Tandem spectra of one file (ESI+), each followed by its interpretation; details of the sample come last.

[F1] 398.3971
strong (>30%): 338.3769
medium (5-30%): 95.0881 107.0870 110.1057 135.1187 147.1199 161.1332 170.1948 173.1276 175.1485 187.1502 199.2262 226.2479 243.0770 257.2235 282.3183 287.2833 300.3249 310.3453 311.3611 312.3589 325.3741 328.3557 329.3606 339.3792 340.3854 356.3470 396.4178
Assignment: The ion is C25H52NO2+. This scan alone may not settle the call. RT = 604 s

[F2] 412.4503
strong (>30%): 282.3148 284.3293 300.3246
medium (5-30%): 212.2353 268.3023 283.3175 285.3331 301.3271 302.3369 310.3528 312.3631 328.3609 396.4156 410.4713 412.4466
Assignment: Best ion formula, uncertain: C27H58NO+. This scan alone may not settle the call. RT = 603 s

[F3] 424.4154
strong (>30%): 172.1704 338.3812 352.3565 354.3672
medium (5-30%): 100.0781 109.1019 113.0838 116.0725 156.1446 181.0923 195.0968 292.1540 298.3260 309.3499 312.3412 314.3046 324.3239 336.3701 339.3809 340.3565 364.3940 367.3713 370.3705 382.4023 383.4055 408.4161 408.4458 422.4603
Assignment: Best ion formula, uncertain: C27H54NO2+. RT = 595 s

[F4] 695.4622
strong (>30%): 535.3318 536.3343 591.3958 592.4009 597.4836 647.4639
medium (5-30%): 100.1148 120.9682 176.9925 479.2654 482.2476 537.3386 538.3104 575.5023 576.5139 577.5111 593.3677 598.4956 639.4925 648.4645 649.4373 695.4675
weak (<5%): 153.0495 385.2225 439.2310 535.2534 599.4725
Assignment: Best ion formula, uncertain: C37H69NaO8P+. This scan alone may not settle the call. RT = 602 s

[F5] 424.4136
strong (>30%): 338.3780 [C23H48N+ (loss of C4H6O2)] 339.3815
medium (5-30%): 364.3948 [C25H50N+ (loss of C2H4O2)] 368.3872 382.4045 [C25H52NO+ (loss of C2H2O)] 383.4083 424.4195 [precursor]
Assignment: Best ion formula, uncertain: C27H54NO2+. RT = 622 s

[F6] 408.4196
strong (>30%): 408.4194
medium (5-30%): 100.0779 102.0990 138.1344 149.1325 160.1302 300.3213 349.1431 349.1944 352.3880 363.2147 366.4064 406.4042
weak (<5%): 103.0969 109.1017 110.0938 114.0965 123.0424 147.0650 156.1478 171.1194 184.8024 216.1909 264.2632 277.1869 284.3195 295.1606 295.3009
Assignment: Best ion formula, uncertain: C27H54NO+. This scan alone may not settle the call. RT = 590 s

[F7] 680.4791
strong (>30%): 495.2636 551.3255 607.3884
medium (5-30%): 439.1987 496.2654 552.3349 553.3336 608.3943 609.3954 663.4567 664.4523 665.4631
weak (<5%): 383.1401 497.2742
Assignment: Best ion formula, uncertain: C42H67NO4P+. RT = 615 s

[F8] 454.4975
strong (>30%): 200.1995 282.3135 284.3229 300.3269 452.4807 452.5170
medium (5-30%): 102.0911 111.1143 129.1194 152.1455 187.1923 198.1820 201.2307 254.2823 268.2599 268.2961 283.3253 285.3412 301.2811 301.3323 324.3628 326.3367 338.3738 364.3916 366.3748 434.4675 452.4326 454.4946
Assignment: Best ion formula, uncertain: C30H64NO+. This scan alone may not settle the call. RT = 636 s

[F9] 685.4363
strong (>30%): 685.4396 [precursor]
medium (5-30%): 629.3729 [C38H55NaO4P+ (loss of C4H8)] 630.3728
weak (<5%): 101.0726 167.0923 179.1794 [C13H23+] 203.0707 282.2827 320.1283 360.2361 361.2550 [C26H33O+] 367.1493 417.3093 [C21H47NaO4P+] 423.2101 424.2287 441.2131 442.2167 497.2830 529.2807 573.3098 [C34H47NaO4P+] 574.3185 [C34H48NaO4P+•] 586.4341 587.4213 643.5673 667.6455 682.5242 683.4318 683.6029
Assignment: C42H63NaO4P+; most likely C42H63O4P as [M+Na]+. No structure assigned. This ion alone may not settle the call. RT = 592 s

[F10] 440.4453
strong (>30%): 336.3613 352.3577 [C23H46NO+ (loss of C5H12O)] 353.3656 354.3722 [C23H48NO+ (loss of C5H10O)] 440.4416
medium (5-30%): 95.0880 156.1754 [C10H22N+] 170.1945 184.2078 [C12H26N+] 198.1939 212.2399 240.2710 [C16H34N+] 254.2500 [C16H32NO+] 272.2706 272.2993 282.3133 283.3143 284.2910 296.2963 [C19H38NO+] 298.3050 310.3499 [C21H44N+] 312.3625 [C21H46N+] 324.3305 328.3539 336.3142 338.3373 370.3719 438.4393
Assignment: Best ion formula, uncertain: C28H58NO2+. RT = 608 s

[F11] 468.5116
strong (>30%): 338.3767 339.3812 340.3964 [C23H50N+] 356.3889 [C23H50NO+]
medium (5-30%): 184.2050 212.2387 [C14H30N+] 254.2807 268.3011 [C18H38N+] 272.2889 273.2944 282.3152 [C19H40N+] 283.3253 286.3036 296.2889 300.3193 338.3288 357.3911 466.5376 468.5107 [precursor]
weak (<5%): 109.1048 255.0915 283.1592 302.2414 341.3899
Assignment: Best ion formula, uncertain: C31H66NO+. RT = 631 s

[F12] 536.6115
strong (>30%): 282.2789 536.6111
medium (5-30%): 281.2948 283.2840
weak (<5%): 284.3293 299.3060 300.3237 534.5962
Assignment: Best ion formula, uncertain: C37H78N+. RT = 626 s

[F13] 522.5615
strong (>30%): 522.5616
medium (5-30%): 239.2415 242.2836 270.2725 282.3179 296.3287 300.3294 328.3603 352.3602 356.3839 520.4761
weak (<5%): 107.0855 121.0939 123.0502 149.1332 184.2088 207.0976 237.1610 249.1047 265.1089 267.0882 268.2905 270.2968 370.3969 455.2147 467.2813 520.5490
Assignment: Best ion formula, uncertain: C35H72NO+. This scan alone may not settle the call. RT = 635 s

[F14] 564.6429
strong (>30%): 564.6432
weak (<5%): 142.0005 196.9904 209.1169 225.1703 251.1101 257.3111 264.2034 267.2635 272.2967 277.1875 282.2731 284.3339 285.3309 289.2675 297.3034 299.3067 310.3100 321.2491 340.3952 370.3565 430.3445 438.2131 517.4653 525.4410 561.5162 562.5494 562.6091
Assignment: Best ion formula, uncertain: C39H82N+. RT = 627 s

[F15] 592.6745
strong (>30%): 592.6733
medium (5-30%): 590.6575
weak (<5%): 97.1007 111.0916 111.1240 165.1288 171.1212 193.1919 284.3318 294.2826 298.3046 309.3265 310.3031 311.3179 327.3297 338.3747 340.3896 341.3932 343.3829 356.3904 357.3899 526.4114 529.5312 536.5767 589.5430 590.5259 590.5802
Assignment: Best ion formula, uncertain: C41H86N+. RT = 599 s

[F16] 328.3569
strong (>30%): 282.3152 [C19H40N+ (loss of C2H6O)] 283.3168
medium (5-30%): 114.1288 [C7H16N+] 328.3584 [precursor]
weak (<5%): 174.1925 326.3747
Assignment: Best ion formula, uncertain: C21H46NO+. RT = 603 s

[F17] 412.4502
strong (>30%): 356.3876 [C23H50NO+ (loss of C4H8)] 410.4339
medium (5-30%): 300.3266 [C19H42NO+] 338.3772 [C23H48N+ (loss of C4H10O)] 357.3915
Assignment: Best ion formula, uncertain: C27H58NO+. RT = 642 s

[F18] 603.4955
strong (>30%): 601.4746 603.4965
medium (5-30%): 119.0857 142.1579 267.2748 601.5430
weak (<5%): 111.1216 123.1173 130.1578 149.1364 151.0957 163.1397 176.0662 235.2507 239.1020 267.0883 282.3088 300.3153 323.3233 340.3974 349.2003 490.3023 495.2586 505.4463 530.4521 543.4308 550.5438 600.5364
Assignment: Best ion formula, uncertain: C38H67O5+. This scan alone may not settle the call. RT = 606 s

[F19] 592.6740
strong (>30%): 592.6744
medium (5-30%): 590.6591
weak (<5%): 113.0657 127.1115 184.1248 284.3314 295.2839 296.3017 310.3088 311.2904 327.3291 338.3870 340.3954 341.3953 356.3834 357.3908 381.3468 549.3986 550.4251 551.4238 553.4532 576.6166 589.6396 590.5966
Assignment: The ion is C41H86N+. This scan alone may not settle the call. RT = 634 s

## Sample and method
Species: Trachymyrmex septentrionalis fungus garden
Instrument: maXis
Run details: material: fungus garden; extract: dichloromethane:methanol 2:1; method: C18 reversed phase, ESI positive, maXis Q-TOF
Dataset: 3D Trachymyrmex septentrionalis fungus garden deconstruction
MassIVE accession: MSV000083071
